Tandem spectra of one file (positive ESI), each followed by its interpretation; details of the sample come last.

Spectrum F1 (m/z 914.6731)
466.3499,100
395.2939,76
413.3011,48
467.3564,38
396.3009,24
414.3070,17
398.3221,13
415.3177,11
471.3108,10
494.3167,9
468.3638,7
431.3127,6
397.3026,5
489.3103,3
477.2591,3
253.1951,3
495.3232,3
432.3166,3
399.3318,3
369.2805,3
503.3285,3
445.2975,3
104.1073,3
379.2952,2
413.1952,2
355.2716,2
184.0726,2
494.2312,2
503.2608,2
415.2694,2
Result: Likely formula C27H44O5 ([2M+NH4]+, ion C54H92NO10+). This ion alone may not settle the call. Confidence 0.72. RT = 336 s.
Annotated peaks: 467.3564 C24H51O8+; 466.3499 C27H48NO5+; 431.3127 C27H43O4+; 415.3177 C27H43O3+; 413.3011 C27H41O3+; 398.3221 C23H44NO4+; 395.2939 C27H39O2+

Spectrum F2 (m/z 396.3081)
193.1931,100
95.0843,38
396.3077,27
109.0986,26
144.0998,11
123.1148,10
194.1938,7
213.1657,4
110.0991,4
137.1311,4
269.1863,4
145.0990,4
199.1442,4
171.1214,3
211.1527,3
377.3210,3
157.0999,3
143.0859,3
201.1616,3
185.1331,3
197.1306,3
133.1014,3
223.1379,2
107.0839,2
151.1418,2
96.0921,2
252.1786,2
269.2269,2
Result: Composition C23H42NO4+; not identified further. A better scan would help confirm this. Confidence 0.97. RT = 327 s.
Annotated peaks: 396.3077 precursor; 193.1931 C14H25+; 144.0998 C7H14NO2+; 137.1311 C10H17+; 123.1148 C9H15+; 95.0843 C7H11+

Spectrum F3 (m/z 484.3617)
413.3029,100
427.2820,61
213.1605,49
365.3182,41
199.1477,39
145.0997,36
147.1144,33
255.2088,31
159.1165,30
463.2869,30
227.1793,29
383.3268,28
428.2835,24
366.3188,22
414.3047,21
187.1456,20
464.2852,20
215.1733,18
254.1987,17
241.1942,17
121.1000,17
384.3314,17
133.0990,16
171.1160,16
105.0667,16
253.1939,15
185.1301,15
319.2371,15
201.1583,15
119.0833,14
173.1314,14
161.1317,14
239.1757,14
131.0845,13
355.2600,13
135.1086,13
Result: Best ion formula, uncertain: C27H50NO6+. Likely class: Steroids and steroid derivatives. Confidence 0.66. RT = 314 s.
Ranked candidates for C27H46O6 [M+NH4]+: COCCOC(=O)CCC(C)C1CCC2C3C(O)CC4CC(O)CCC4(C)C3CC(O)C12C (10%); CC(CCC(O)C(C)C(=O)O)C1CCC2C3C(O)CC4CC(O)CCC4(C)C3CC(O)C12C (8%); CC(CC(O)CC(C)C1CCC2C3C(O)CC4CC(O)CCC4(C)C3CC(O)C12C)C(=O)O (8%); COC(=O)CCC(C)C1CCC2C3C(O)CC4CC(OCCO)CCC4(C)C3CC(O)C12C (7%); CCC1C(O)C2C(CC(O)C3(C)C(C(C)CC(CO)C(=O)O)CCC23)C2(C)CCC(O)CC12 (5%); something else (62%)
Annotated peaks: 413.3029 C27H41O3+ (loss of H9NO3); 355.2600 C24H35O2+; 255.2088 C19H27+; 253.1939 C19H25+; 241.1942 C18H25+; 239.1757 C18H23+; 227.1793 C17H23+; 213.1605 C16H21+; 199.1477 C15H19+; 187.1456 C14H19+; 185.1301 C14H17+; 173.1314 C13H17+; 171.1160 C13H15+; 161.1317 C12H17+; 159.1165 C12H15+; 147.1144 C11H15+; 145.0997 C11H13+; 133.0990 C10H13+; 131.0845 C10H11+; 121.1000 C9H13+; 119.0833 C9H11+

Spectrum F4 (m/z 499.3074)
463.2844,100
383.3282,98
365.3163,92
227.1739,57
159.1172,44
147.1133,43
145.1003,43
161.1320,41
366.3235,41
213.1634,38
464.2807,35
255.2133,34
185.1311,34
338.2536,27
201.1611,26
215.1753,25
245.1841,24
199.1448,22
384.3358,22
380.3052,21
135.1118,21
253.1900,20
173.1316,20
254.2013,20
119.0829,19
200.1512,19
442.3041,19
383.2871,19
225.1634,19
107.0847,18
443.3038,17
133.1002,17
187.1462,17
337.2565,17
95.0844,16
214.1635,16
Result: Best ion formula, uncertain: C27H47O6S+. Likely class: Steroids and steroid derivatives. Confidence 0.65. RT = 322 s.
Annotated peaks: 463.2844 C27H43O4S+ (loss of 2 H2O); 383.3282 C24H47OS+; 255.2133 C16H31S+; 225.1634 C17H21+; 213.1634 C16H21+; 201.1611 C15H21+; 187.1462 C14H19+; 185.1311 C14H17+; 173.1316 C13H17+; 161.1320 C12H17+; 159.1172 C12H15+; 145.1003 C11H13+; 133.1002 C10H13+; 107.0847 C8H11+; 95.0844 C7H11+

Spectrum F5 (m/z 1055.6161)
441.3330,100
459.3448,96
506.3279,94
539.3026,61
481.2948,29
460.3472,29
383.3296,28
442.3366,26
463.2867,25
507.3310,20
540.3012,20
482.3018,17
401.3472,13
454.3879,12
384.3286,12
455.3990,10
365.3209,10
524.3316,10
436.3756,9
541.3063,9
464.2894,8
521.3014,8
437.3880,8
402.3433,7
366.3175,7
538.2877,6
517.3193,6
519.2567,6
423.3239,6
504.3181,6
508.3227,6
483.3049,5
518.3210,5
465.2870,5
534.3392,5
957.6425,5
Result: Likely formula C27H48O7S ([2M+Na]+, ion C54H96NaO14S2+). Likely class: Steroids and steroid derivatives. This ion alone may not settle the call. Confidence 0.87. RT = 325 s.
Annotated peaks: 957.6425 C54H94NaO10S+ (loss of H2O4S)

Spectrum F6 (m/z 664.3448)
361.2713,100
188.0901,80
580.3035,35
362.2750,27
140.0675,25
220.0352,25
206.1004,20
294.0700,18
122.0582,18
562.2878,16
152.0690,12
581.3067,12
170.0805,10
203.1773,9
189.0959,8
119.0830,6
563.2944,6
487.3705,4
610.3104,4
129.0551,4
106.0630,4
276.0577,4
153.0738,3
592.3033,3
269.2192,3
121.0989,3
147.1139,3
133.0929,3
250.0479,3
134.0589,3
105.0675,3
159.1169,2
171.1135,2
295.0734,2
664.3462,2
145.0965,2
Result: Likely formula C31H54NO12P ([M+H]+, ion C31H55NO12P+). Confidence 0.80. RT = 338 s.
Ranked candidates for C31H54NO12P [M+H]+: CCCCCC=CCC=CCC=CCC=CCCCC(=O)OC(CO)COP(=O)(O)OCCNCC1(O)OCC(O)C(O)C1O (in silico) (13%); CCCCCC=CCC=CCC=CCC=CCCCC(=O)OCC(O)COP(=O)(O)OCCNCC1(O)OCC(O)C(O)C1O (in silico) (6%); something else (81%)
Annotated peaks: 664.3462 precursor; 610.3104 C31H49NO9P+ (loss of 3 H2O); 563.2944 C27H48O10P+; 361.2713 C23H37O3+; 294.0700 C10H17NO7P+; 220.0352 C7H11NO5P+; 206.1004 C8H16NO5+; 203.1773 C15H23+; 188.0901 C8H14NO4+; 170.0805 C8H12NO3+; 152.0690 C8H10NO2+; 129.0551 C6H9O3+; 122.0582 C7H8NO+

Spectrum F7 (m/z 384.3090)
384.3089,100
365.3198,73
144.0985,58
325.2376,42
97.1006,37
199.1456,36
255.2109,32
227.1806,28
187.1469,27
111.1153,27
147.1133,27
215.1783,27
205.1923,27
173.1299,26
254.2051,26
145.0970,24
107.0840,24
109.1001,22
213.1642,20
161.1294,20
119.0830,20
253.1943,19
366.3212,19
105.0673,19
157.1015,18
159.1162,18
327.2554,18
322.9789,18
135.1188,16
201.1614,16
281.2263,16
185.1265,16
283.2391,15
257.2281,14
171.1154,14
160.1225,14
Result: Best ion formula, uncertain: C22H42NO4+. A better scan would help confirm this. RT = 330 s

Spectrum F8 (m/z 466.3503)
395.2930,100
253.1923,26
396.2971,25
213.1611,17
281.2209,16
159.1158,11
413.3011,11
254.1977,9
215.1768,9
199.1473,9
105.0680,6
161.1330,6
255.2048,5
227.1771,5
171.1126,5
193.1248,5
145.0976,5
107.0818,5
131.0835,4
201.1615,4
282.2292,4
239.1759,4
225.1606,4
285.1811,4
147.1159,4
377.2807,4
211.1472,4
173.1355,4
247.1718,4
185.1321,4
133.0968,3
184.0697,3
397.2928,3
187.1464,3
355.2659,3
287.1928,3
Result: Likely formula C27H44O5 ([M+NH4]+, ion C27H48NO5+). Likely class: Steroids and steroid derivatives. A better scan would help confirm this. Confidence 0.76. RT = 335 s.
Ranked candidates for C27H44O5 [M+NH4]+: CC(CCC(O)C(C)C(=O)O)C1CCC2C3C(O)C=C4CC(O)CCC4(C)C3CCC12C (8%); CC(=CCCC(C)C1CCC2C3C(O)CC4CC(O)CCC4(C)C3CC(O)C12C)C(=O)O (4%); something else (88%)
Annotated peaks: 413.3011 C27H41O3+ (loss of 2 H2O + NH3); 395.2930 C27H39O2+ (loss of H9NO3); 253.1923 C19H25+; 239.1759 C18H23+; 227.1771 C17H23+; 225.1606 C17H21+; 215.1768 C16H23+; 213.1611 C16H21+; 201.1615 C15H21+; 199.1473 C15H19+; 161.1330 C12H17+; 159.1158 C12H15+; 147.1159 C11H15+; 131.0835 C10H11+; 105.0680 C8H9+

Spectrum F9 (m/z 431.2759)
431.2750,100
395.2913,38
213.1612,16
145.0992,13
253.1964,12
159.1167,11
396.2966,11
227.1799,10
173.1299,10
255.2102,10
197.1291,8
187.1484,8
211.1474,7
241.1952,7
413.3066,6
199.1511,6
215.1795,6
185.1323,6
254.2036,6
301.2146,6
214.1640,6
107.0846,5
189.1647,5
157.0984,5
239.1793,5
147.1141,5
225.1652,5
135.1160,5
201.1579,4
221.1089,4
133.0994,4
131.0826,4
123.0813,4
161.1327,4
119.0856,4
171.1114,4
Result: Best ion formula, uncertain: C24H40NaO5+. This ion alone may not settle the call. Confidence 0.81. RT = 340 s.
Annotated peaks: 431.2750 precursor; 255.2102 C19H27+; 241.1952 C18H25+; 227.1799 C17H23+; 215.1795 C16H23+; 211.1474 C16H19+; 187.1484 C14H19+; 185.1323 C14H17+; 161.1327 C12H17+; 159.1167 C12H15+; 135.1160 C10H15+; 123.0813 C8H11O+; 119.0856 C9H11+; 107.0846 C8H11+

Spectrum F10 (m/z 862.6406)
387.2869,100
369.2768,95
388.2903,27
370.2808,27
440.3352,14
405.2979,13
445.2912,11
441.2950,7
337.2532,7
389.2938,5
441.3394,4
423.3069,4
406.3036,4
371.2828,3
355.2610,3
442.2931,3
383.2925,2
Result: Best ion formula, uncertain: C50H88NO10+. This ion alone may not settle the call. Confidence 0.88. RT = 338 s.
Annotated peaks: 445.2912 C27H41O5+; 441.2950 C28H41O4+; 440.3352 C25H46NO5+; 405.2979 C25H41O4+; 387.2869 C25H39O3+; 369.2768 C25H37O2+

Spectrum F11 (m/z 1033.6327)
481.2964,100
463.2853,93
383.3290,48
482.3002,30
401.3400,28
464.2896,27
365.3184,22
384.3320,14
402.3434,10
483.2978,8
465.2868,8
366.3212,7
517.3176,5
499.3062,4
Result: Best ion formula, uncertain: C54H97O14S2+. Likely class: Steroids and steroid derivatives. Confidence 0.83. RT = 316 s

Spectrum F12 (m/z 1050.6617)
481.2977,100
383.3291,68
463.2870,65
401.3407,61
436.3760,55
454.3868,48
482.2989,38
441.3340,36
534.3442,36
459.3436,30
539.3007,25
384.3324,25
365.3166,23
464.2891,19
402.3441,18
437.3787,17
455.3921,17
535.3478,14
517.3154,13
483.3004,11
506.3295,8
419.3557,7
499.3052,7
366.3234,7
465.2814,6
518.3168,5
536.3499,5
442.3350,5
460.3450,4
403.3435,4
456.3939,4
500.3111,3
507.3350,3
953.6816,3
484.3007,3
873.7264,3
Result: Likely formula C27H48O7S ([2M+NH4]+, ion C54H100NO14S2+). Likely class: Steroids and steroid derivatives. This ion alone may not settle the call. Confidence 0.90. RT = 318 s.
Annotated peaks: 454.3868 C27H52NO4+; 436.3760 C27H50NO3+; 365.3166 C27H41+

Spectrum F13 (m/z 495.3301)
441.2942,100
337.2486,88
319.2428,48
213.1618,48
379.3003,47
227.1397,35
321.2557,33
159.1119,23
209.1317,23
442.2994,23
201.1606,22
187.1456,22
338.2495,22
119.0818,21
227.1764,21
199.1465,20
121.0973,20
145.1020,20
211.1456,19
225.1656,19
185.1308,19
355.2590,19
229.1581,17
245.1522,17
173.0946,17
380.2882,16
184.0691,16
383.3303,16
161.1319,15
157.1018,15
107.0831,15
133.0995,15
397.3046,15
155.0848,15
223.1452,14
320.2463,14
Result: Tentatively CCOC(=O)COC(=O)CCC(C)C1CCC2C3C(O)CC4CC(O)CCC4(C)C3CC(O)C12C (C28H46O7, [M+H]+). Confidence 0.53. RT = 323 s.
Ranked candidates for C28H46O7 [M+H]+: CCOC(=O)COC(=O)CCC(C)C1CCC2C3C(O)CC4CC(O)CCC4(C)C3CC(O)C12C (53%); CC(CCCOC(=O)CCC(=O)O)C1CCC2C3C(O)CC4CC(O)CCC4(C)C3CC(O)C12C (4%); CCOC(=O)OC1CCC2(C)C(C1)CC(O)C1C2CC(O)C2(C)C(C(C)CCC(=O)OC)CCC12 (4%); something else (39%)
Annotated peaks: 441.2942 C28H41O4+ (loss of 3 H2O); 397.3046 C27H41O2+ (loss of CH6O5); 383.3303 C27H43O+; 245.1522 C16H21O2+; 229.1581 C16H21O+; 227.1764 C17H23+; 227.1397 C16H19O+; 223.1452 C17H19+; 213.1618 C16H21+; 211.1456 C16H19+; 209.1317 C16H17+; 199.1465 C15H19+; 187.1456 C14H19+; 185.1308 C14H17+; 173.0946 C12H13O+; 161.1319 C12H17+; 157.1018 C12H13+; 155.0848 C12H11+; 133.0995 C10H13+

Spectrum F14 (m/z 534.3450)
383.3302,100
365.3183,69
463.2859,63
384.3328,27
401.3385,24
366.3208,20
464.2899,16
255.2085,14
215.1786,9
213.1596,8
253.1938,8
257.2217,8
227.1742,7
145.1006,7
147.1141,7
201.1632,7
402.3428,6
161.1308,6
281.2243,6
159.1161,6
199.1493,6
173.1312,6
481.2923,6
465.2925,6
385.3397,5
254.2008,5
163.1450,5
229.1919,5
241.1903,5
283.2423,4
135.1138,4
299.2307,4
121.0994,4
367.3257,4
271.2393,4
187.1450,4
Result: Best ion formula, uncertain: C27H52NO7S+. Confidence 0.69. RT = 318 s.
Annotated peaks: 481.2923 C27H45O5S+ (loss of 2 H2O + NH3); 463.2859 C27H43O4S+ (loss of H9NO3); 401.3385 C24H49O2S+; 383.3302 C24H47OS+; 365.3183 C24H45S+; 281.2243 C21H29+; 271.2393 C20H31+; 255.2085 C19H27+; 253.1938 C19H25+; 229.1919 C17H25+; 215.1786 C16H23+; 201.1632 C15H21+; 199.1493 C12H23S+; 173.1312 C13H17+; 161.1308 C12H17+; 159.1161 C12H15+; 145.1006 C11H13+; 121.0994 C9H13+

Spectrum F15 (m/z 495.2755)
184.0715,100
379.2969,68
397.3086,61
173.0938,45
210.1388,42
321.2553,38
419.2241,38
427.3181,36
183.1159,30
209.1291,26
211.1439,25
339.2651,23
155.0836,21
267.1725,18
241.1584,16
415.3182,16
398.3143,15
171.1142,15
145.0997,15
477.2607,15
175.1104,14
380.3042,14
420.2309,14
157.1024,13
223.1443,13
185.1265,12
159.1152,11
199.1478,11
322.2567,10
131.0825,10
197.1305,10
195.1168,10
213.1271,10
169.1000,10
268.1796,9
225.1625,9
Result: Losses from the precursor: H2O to 477.2607, SO3 to 415.3182. RT = 328 s

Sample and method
Source given for the study: animalia
MS platform: maXis
Preparation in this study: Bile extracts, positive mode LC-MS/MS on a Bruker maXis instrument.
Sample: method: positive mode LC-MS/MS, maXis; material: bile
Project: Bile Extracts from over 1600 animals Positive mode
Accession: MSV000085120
